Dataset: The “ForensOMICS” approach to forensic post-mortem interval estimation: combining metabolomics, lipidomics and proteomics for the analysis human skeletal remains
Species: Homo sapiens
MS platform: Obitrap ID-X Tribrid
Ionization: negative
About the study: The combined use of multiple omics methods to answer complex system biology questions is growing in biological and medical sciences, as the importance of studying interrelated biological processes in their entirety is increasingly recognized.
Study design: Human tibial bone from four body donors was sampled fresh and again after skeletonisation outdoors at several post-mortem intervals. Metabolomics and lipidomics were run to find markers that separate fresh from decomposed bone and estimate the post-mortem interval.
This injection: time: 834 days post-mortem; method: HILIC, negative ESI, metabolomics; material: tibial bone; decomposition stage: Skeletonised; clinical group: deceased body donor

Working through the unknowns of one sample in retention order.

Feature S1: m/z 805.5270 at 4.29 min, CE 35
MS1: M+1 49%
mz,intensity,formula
112.985,100,C2H2NaO4-
149.008,4,
165.040,9,
223.027,8,
224.027,5,C6H7N3NaO5-
627.518,11,
691.535,16,
759.614,7,
Annotation?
Tentative composition C41H74N4NaO10-. This ion alone may not settle the call.

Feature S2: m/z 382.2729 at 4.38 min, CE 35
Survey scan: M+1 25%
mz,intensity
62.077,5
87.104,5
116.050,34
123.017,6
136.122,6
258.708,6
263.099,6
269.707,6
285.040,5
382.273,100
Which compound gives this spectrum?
Tentative formulas, best first: C18H41NO5P- (score 0.09, explains 33%).

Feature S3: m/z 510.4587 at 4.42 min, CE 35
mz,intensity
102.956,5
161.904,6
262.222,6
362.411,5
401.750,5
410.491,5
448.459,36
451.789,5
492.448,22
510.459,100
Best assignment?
Tentative composition C32H61O4-. What was isolated is the M+1 isotope of that ion.
